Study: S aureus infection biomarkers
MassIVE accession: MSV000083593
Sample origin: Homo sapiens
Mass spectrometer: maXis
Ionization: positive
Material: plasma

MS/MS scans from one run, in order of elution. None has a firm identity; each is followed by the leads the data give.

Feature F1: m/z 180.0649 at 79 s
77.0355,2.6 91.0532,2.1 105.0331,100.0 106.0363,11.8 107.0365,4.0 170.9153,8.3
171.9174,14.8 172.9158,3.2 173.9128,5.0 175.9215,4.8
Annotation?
The ion is C9H10NO3+. Likely class: Benzene and substituted derivatives. A better scan would help confirm this.
Fragment ions: 105.0331: C7H5O+ (loss of C2H5NO2)

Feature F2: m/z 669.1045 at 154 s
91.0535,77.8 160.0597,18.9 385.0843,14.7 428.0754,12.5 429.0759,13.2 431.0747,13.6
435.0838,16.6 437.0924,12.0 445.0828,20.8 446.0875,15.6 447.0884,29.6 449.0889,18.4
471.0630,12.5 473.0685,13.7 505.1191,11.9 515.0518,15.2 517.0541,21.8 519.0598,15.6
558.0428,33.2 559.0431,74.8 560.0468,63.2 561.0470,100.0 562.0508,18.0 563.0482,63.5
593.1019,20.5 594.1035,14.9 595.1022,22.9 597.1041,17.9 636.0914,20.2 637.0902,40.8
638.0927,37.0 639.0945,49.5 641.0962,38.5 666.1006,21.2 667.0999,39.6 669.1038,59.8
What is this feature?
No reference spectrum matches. No formula scored well. Precursor loses CH2O to 639.0945, C2H2O3 to 595.1022. Low-mass fragments fit 91.0535 C7H7+. Possible markers: 91.0535 (benzyl or tropylium).

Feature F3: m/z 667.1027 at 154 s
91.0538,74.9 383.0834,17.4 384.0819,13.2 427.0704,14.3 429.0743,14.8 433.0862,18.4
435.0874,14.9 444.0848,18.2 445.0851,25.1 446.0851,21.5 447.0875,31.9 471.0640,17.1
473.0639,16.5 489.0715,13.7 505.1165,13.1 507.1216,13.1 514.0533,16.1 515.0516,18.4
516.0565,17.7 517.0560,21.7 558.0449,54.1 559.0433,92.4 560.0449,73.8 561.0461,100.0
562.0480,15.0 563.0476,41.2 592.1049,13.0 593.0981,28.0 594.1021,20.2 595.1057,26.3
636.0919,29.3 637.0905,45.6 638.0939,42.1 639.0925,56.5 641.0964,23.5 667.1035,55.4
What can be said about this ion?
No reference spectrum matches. No formula scored well. Precursor loses CH2O to 637.0905, C2H2O3 to 593.0981. Low-mass fragments fit 91.0538 C7H7+. Possible markers: 91.0538 (benzyl or tropylium).

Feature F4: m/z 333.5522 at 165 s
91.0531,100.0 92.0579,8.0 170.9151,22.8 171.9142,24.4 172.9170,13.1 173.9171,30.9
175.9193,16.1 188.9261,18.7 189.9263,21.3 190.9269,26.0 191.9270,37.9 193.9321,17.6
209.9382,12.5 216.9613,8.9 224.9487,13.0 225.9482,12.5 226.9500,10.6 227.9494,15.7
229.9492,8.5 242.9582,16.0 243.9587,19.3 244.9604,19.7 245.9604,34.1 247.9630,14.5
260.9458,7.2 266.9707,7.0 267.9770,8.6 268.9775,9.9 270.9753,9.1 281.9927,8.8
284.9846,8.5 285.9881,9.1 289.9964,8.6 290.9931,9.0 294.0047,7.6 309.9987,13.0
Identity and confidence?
Likely inorganic or metal-containing ion.

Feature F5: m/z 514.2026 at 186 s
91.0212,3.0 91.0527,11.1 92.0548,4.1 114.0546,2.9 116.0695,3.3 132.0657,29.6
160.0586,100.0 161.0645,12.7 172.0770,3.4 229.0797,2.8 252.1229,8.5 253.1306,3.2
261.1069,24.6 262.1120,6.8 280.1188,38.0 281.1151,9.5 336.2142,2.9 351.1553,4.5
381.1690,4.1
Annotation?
[M+H]+ of C22H31N3O11, probably O=C(O)CN(CCN(CC(=O)O)CC(=O)O)CCN(CC(=O)O)C(COCc1ccccc1)C(=O)O.
Fragment ions: 91.0527: C7H7+ benzyl/tropylium; 132.0657: C5H10NO3+; 160.0586: C6H10NO4+; 252.1229: C13H18NO4+; 261.1069: C10H17N2O6+; 280.1188: C17H16N2O2+•; 281.1151: C18H17O3+
Structure candidates for C22H31N3O11 [M+H]+, most likely first: O=C(O)CN(CCN(CC(=O)O)CC(=O)O)CCN(CC(=O)O)C(COCc1ccccc1)C(=O)O, p=0.73; not listed, p=0.27

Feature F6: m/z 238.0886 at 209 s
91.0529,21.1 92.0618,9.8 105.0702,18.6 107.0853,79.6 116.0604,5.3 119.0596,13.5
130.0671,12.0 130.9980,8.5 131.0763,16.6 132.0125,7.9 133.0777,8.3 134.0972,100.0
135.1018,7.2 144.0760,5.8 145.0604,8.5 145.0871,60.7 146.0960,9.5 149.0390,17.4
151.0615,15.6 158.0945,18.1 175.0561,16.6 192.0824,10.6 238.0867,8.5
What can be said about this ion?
C12H16NO2S+; most likely C12H15NO2S as [M+H]+. No structure assigned. Likely class: Carboxylic acids and derivatives.
Fragment ions: 91.0529: C7H7+; 105.0702: C8H9+; 107.0853: C8H11+; 130.0671: C6H12NS+; 145.0871: C10H11N+•; 146.0960: C10H12N+ (loss of C2H4O2S); 151.0615: C8H9NO2+•; 158.0945: C11H12N+ (loss of CH4O2S); 175.0561: C11H11S+ (loss of CH5NO2); 192.0824: C11H14NS+ (loss of CH2O2); 238.0867: C12H16NO2S+ precursor
Structure candidates for C12H15NO2S [M+H]+, most likely first: 2-(3,4-dimethylphenyl)-1,3-thiazolidine-4-carboxylic acid, Cc1ccc(C2NC(C(=O)O)CS2)cc1C, p=0.16; 2-(3,5-dimethylphenyl)-1,3-thiazolidine-4-carboxylic acid, Cc1cc(C)cc(C2NC(C(=O)O)CS2)c1, p=0.16; not listed, p=0.68

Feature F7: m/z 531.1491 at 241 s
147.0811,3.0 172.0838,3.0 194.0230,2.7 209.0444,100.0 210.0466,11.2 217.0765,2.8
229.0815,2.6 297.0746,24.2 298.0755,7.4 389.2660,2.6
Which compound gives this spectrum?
Best ion formula, uncertain: C26H27O12+.
Fragment ions: 209.0444: C10H9O5+; 297.0746: C17H13O5+

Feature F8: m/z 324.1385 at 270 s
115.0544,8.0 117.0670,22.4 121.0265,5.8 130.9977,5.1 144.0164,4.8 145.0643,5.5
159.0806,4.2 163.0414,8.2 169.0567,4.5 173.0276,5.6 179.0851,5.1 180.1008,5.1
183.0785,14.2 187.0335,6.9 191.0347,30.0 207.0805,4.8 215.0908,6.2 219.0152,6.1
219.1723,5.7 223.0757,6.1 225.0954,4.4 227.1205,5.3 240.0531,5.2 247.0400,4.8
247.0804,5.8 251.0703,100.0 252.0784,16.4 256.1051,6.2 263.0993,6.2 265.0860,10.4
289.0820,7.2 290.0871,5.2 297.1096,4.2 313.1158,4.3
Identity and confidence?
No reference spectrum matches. Candidate ion formulas, none certain: C23H18NO+ (52% of fragment height). Low-mass fragments fit 115.0544 C9H7+.

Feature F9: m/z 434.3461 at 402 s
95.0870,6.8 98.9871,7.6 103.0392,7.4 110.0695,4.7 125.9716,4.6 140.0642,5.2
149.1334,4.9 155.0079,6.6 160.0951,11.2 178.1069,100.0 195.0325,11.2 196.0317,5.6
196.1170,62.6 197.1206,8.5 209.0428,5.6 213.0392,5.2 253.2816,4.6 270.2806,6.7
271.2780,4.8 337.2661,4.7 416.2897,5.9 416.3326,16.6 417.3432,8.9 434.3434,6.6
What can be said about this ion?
Tentatively CCCCCCCCCCCCCCCC(=O)N(C)CC(O)C(O)C(O)C(O)CO or a related isomer (C23H47NO6, [M+H]+). Likely class: Fatty Acyls.
Fragment ions: 103.0392: C4H7O3+; 160.0951: C7H14NO3+; 178.1069: C7H16NO4+; 196.1170: C7H18NO5+; 416.3326: C23H46NO5+ (loss of H2O); 434.3434: C23H48NO6+ precursor
Structure candidates for C23H47NO6 [M+H]+, most likely first: CCCCCCCCCCCCCCCC(=O)N(C)CC(O)C(O)C(O)C(O)CO, p=0.61; not listed, p=0.39

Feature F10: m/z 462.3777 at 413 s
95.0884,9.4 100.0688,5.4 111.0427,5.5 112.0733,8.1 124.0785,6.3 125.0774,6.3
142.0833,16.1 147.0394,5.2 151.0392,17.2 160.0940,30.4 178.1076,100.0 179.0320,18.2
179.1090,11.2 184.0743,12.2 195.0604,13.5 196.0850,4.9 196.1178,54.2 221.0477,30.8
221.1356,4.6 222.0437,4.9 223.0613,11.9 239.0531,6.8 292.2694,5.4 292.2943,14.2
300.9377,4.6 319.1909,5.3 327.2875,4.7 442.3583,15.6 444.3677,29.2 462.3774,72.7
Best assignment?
Best ion formula, uncertain: C25H52NO6+.

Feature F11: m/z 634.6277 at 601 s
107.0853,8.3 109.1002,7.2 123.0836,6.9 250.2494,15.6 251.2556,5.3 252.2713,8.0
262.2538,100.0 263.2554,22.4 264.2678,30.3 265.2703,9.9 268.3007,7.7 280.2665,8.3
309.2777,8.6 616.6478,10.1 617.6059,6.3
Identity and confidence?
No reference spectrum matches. No formula scored well. Low-mass fragments fit 109.1002 C8H13+, 107.0853 C8H11+.
